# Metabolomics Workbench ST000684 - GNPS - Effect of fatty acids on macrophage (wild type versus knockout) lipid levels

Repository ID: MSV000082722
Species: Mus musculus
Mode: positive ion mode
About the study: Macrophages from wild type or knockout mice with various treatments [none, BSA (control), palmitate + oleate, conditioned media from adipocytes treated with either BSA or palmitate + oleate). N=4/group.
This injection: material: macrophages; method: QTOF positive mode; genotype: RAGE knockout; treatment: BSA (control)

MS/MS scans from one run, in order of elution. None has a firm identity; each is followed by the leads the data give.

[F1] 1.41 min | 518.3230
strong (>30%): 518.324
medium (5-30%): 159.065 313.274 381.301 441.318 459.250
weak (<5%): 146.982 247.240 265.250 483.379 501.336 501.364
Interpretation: Likely the lipid LPC 16:0 (C24H50NO7P, [M+Na]+).
Peak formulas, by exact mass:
  146.982: C2H5NaO4P+
  159.065: C7H11O4+
  265.250: C16H34NaO+
  313.274: C19H37O3+
  381.301: C23H41O4+
  459.250: C21H41NaO7P+
  518.324: precursor

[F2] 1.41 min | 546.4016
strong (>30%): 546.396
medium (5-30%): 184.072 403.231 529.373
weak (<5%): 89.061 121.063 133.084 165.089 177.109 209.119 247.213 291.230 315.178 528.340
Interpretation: Losses from the precursor: NH3 to 529.373. By mass alone: 89.061 C4H9O2+.

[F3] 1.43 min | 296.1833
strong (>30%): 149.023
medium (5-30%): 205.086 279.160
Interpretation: Likely Dibutyl phthalate, CCCCOC(=O)c1ccccc1C(=O)OCCCC or a close isomer (C16H22O4, [M+NH4]+). Class: Benzene and substituted derivatives.
Peak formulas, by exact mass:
  149.023: C8H5O3+
  279.160: C16H23O4+
Candidates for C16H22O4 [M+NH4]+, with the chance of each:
  0.45 Dibutyl phthalate, CCCCOC(=O)c1ccccc1C(=O)OCCCC
  0.03 Diisobutyl phthalate, CC(C)COC(=O)c1ccccc1C(=O)OCC(C)C
  0.52 other

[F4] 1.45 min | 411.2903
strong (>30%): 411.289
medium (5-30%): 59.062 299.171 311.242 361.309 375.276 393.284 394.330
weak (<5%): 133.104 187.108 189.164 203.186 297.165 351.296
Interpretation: Ion formula probably C27H39O3+.

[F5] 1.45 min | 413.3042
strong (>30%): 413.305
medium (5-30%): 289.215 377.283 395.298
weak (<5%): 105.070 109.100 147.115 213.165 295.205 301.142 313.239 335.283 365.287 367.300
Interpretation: Ion formula C27H41O3+; adduct and structure open.

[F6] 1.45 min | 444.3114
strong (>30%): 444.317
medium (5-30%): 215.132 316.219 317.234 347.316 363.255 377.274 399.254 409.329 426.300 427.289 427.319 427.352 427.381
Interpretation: Losses from the precursor: H2O to 426.300, C2H7N to 399.254.

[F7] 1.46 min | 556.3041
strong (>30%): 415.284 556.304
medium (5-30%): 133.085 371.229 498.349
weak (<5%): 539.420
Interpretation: Ion formula probably C28H47NO8P+. Class: Glycerophospholipids.
Peak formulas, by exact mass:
  415.284: C26H39O4+
  556.304: precursor

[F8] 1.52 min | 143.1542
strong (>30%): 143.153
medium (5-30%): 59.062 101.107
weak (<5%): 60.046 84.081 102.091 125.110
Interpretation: C8H19N2+; most likely C8H18N2 as [M+H]+. No structure assigned. Class: Organonitrogen compounds.
Peak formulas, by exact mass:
  84.081: C5H10N+
  101.107: C5H13N2+
  143.153: precursor
Candidates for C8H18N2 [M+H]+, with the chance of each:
  0.06 N,N'-di(propan-2-yl)ethene-1,2-diamine, CC(C)NC=CNC(C)C
  0.06 N,N'-di(propan-2-yl)ethanimidamide, CC(=NC(C)C)NC(C)C
  0.88 other

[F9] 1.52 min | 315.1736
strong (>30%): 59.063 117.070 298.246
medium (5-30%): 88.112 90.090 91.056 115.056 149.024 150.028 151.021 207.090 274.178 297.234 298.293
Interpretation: Ion formula probably C23H23O+. This scan alone may not settle the call.

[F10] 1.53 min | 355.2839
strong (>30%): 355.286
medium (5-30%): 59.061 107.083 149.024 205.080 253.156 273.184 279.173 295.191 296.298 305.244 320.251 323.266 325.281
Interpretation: By mass alone: 59.061 C2H7N2+.

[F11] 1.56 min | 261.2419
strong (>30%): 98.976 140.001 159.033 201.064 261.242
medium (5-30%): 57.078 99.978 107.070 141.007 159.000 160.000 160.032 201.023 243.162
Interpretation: By mass alone: 107.070 C4H11O3+.

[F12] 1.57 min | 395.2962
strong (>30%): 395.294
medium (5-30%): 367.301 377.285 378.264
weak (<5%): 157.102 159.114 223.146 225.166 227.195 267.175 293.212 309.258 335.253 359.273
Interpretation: Ion formula probably C27H39O2+.

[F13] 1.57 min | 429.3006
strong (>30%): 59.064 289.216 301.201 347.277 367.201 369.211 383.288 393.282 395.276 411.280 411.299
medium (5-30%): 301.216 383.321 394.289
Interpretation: No annotation.

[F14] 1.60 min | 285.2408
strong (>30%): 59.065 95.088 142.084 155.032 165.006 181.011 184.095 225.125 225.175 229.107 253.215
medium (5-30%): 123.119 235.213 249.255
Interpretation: Losses from the precursor: CH4O to 253.215.

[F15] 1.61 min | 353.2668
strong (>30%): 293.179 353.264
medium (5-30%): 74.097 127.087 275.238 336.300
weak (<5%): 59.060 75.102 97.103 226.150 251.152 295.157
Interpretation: By mass alone: 74.097 C4H12N+, 59.060 C2H7N2+.
